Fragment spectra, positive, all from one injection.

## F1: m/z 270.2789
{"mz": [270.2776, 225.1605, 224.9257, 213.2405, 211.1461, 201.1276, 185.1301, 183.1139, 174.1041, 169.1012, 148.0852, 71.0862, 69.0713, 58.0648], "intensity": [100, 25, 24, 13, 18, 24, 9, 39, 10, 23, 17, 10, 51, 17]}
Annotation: By mass alone: 58.0648 C3H8N+. No confident formula. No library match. It comes off at 5.3 min.

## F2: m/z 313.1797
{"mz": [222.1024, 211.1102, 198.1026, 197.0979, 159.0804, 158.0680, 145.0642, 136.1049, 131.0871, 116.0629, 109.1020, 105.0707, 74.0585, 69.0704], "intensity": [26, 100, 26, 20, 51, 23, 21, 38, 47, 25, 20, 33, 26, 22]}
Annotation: Best ion formula, uncertain: C20H25O3+. It comes off at 5.3 min.

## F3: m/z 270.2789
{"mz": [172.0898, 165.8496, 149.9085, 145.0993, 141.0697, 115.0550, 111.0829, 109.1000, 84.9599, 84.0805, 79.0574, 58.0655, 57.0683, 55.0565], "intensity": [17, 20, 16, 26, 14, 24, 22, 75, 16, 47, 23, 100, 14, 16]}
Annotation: Best ion formula, uncertain: C17H36NO+. A better scan would help confirm this. It comes off at 5.2 min.

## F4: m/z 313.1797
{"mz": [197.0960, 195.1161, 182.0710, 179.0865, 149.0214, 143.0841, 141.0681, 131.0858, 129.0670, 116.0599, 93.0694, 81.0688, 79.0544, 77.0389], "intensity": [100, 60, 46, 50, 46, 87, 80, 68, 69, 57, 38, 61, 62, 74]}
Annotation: By mass alone: 131.0858 C10H11+, 79.0544 C6H7+, 77.0389 C6H5+. No confident formula. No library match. It comes off at 5.3 min.

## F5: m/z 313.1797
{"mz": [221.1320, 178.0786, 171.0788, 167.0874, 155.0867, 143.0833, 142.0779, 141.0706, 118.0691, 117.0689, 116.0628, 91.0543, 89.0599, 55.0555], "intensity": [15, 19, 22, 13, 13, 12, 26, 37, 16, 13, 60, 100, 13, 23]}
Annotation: Likely formula C20H24O3 ([M+H]+, ion C20H25O3+). It comes off at 5.3 min.
Peak assignments: 221.1320 C17H17+ (C3H8O3 lost); 178.0786 C14H10+•; 142.0779 C11H10+•; 141.0706 C11H9+ (C9H16O3 lost); 116.0628 C9H8+•; 91.0543 C7H7+

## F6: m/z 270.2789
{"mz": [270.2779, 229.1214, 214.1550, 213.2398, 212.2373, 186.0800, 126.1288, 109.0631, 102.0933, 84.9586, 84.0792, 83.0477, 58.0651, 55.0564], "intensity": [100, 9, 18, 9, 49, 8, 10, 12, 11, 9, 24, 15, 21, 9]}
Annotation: Best ion formula, uncertain: C17H36NO+. A better scan would help confirm this. It comes off at 5.1 min.

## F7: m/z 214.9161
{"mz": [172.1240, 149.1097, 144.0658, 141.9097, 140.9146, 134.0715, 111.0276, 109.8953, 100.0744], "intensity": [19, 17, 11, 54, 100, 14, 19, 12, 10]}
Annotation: Likely inorganic or metal-containing ion. A better scan would help confirm this. It comes off at 5.3 min.

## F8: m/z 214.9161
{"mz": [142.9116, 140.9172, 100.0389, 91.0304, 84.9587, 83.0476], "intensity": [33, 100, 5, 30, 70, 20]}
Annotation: Likely inorganic or metal-containing ion. It comes off at 5.1 min.

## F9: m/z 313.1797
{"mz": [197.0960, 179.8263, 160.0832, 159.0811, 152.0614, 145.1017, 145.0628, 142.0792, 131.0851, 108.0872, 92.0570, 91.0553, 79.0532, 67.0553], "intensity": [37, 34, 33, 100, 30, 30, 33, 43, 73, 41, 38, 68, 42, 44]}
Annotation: Best ion formula, uncertain: C20H25O3+. It comes off at 5.3 min.
Ranked candidates for C20H24O3 [M+H]+: trenbolone acetate, CC(=O)OC1CCC2C3CCC4=CC(=O)CCC4=C3C=CC12C: 0.34; CC12CCC3c4ccc(O)cc4CCC3C1C=CC21OCCO1: 0.04; C#CC1(O)CCC2C3CC(O)c4cc(O)ccc4C3CCC21C: 0.04; something else: 0.58
Peak assignments: 197.0960 C14H13O+ (C6H12O2 lost); 159.0811 C11H11O+ (C9H14O2 lost); 152.0614 C12H8+•; 145.1017 C11H13+ (C9H12O3 lost); 131.0851 C10H11+ (C10H14O3 lost); 91.0553 C7H7+

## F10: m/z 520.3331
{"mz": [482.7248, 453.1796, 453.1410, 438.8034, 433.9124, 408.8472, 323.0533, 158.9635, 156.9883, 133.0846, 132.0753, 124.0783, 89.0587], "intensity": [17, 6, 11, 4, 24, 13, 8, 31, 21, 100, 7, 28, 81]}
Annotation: Best ion formula, uncertain: C22H50NO12+. It comes off at 5.2 min.

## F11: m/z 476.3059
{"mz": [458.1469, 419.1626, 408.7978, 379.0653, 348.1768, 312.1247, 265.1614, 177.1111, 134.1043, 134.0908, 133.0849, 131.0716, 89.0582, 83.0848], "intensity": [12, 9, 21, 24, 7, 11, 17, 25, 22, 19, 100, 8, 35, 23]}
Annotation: Best ion formula, uncertain: C20H46NO11+. A better scan would help confirm this. It comes off at 5.1 min.

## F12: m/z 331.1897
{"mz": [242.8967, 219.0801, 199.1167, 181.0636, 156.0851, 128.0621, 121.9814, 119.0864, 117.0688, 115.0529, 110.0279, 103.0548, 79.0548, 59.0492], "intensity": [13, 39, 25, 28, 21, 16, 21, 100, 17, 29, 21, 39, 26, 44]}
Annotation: Composition C20H27O4+; not identified further. A better scan would help confirm this. It comes off at 5.3 min.

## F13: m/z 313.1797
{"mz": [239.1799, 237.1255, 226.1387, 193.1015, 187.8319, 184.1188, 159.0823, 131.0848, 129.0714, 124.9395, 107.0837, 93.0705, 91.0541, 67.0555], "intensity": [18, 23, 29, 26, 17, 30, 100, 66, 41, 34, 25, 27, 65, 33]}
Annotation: Likely formula C20H24O3 ([M+H]+, ion C20H25O3+). It comes off at 5.3 min.

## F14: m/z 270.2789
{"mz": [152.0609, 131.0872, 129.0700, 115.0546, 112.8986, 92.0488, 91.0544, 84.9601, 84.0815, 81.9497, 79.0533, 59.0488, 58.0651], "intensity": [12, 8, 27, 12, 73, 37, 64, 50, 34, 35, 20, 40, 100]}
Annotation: Best ion formula, uncertain: C17H36NO+. A better scan would help confirm this. It comes off at 5.3 min.

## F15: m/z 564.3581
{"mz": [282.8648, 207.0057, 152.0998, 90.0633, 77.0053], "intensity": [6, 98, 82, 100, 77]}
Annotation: Composition C24H54NO13+; not identified further. A better scan would help confirm this. Some main peaks are unassigned, so the spectrum may be mixed. It comes off at 5.3 min.

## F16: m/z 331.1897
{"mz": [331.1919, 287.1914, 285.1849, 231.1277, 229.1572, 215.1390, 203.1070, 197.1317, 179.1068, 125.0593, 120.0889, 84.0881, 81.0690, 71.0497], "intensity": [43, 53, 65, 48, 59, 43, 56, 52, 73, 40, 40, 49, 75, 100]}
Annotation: Best ion formula, uncertain: C20H27O4+. A better scan would help confirm this. It comes off at 5.3 min.

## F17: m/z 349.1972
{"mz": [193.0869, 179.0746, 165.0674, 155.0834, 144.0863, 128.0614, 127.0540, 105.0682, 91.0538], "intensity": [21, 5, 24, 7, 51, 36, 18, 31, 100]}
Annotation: By mass alone: 127.0540 C10H7+, 91.0538 C7H7+. Possible markers: 91.0538 (benzyl or tropylium). No confident formula. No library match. It comes off at 5.2 min.

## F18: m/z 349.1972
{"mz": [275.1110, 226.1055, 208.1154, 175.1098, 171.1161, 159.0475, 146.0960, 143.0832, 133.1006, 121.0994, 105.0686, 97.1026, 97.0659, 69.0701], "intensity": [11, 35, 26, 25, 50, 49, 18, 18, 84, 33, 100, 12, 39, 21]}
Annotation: By mass alone: 146.0960 C10H12N+, 69.0701 C5H9+. No confident formula. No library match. It comes off at 5.2 min.

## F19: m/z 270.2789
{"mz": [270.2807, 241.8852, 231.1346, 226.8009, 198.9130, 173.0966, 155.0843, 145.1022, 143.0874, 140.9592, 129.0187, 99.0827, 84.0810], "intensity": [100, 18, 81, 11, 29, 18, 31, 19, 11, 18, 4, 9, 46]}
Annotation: Best ion formula, uncertain: C17H36NO+. A better scan would help confirm this. Some main peaks are unassigned, so the spectrum may be mixed. It comes off at 5.2 min.

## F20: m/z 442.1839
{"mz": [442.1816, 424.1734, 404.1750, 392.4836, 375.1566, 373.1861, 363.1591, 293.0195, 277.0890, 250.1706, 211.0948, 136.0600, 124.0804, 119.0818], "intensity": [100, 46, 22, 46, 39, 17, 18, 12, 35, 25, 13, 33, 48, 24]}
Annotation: Mass differences fit H2O to 424.1734. By mass alone: 119.0818 C4H11N2O2+. No confident formula. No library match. It comes off at 5.3 min.

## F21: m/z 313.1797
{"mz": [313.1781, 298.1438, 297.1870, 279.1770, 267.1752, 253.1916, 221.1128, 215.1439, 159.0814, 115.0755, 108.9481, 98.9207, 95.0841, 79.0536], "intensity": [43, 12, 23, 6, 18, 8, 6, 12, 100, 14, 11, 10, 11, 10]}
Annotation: Likely formula C20H24O3 ([M+H]+, ion C20H25O3+). It comes off at 5.3 min.
Peak assignments: 313.1781 C20H25O3+ precursor; 267.1752 C19H23O+ (CH2O2 lost); 215.1439 C15H19O+ (C5H6O2 lost); 159.0814 C11H11O+ (C9H14O2 lost); 115.0755 C6H11O2+ (C14H14O lost); 79.0536 C6H7+

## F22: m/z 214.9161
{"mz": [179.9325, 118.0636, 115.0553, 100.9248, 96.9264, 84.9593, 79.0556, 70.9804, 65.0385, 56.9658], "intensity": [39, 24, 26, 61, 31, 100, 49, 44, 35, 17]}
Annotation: Likely inorganic or metal-containing ion. It comes off at 5.3 min.

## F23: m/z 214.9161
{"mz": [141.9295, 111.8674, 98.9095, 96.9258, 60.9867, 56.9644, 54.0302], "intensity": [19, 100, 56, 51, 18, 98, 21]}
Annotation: Likely inorganic or metal-containing ion. It comes off at 5.2 min.

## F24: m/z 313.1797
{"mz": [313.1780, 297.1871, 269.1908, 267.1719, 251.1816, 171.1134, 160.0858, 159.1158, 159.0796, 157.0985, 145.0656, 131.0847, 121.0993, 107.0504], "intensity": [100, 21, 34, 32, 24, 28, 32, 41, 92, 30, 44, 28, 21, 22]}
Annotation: Mass differences fit CO2 to 269.1908. No confident formula. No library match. It comes off at 5.3 min.

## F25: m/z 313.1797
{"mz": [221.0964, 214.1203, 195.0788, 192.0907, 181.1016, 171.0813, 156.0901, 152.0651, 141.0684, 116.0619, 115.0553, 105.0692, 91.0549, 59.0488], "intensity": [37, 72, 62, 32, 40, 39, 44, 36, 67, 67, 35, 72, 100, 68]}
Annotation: Composition C20H25O3+; not identified further. It comes off at 5.3 min.

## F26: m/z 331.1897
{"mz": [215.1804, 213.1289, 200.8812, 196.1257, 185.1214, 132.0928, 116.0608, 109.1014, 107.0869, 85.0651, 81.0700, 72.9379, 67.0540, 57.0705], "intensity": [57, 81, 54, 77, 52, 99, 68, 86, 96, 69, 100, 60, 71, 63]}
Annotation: Best ion formula, uncertain: C20H27O4+. A better scan would help confirm this. It comes off at 5.3 min.
Peak assignments: 215.1804 C16H23+ (C4H4O4 lost); 196.1257 C15H16+•; 132.0928 C10H12+•; 109.1014 C8H13+; 85.0651 C5H9O+; 81.0700 C6H9+; 67.0540 C5H7+; 57.0705 C4H9+

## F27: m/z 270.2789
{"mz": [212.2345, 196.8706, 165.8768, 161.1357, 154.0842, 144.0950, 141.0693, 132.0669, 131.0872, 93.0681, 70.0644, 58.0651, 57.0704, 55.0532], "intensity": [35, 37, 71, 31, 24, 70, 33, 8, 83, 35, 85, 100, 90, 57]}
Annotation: Best ion formula, uncertain: C17H36NO+. A better scan would help confirm this. Some main peaks are unassigned, so the spectrum may be mixed. It comes off at 5.3 min.

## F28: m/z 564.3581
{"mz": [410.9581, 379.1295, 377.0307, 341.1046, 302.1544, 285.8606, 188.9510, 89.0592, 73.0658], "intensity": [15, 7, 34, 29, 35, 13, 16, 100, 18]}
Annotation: Composition C24H54NO13+; not identified further. A better scan would help confirm this. It comes off at 5.3 min.

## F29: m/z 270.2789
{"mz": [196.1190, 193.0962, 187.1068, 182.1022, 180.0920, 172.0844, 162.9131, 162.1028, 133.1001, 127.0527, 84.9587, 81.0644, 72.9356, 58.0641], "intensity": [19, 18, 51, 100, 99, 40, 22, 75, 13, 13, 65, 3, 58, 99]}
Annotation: Best ion formula, uncertain: C17H36NO+. A better scan would help confirm this. Some main peaks are unassigned, so the spectrum may be mixed. It comes off at 5.2 min.

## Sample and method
Sample origin: Tolypocladium inflatum
Instrument: 6545 Q-TOF LC/MS
Preparation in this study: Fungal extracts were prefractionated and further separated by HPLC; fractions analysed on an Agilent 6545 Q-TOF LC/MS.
Study design: Prefractions and HPLC fractions from four Tolypocladium fungal species were analysed by LC-MS and molecular networking to find peptaibols and related peptides such as tolypocladamide. The runs include methanol blanks and successive fractionation steps of T. inflatum.
Dataset: Dataset Creation from GNPS Molcular Networking
Keywords: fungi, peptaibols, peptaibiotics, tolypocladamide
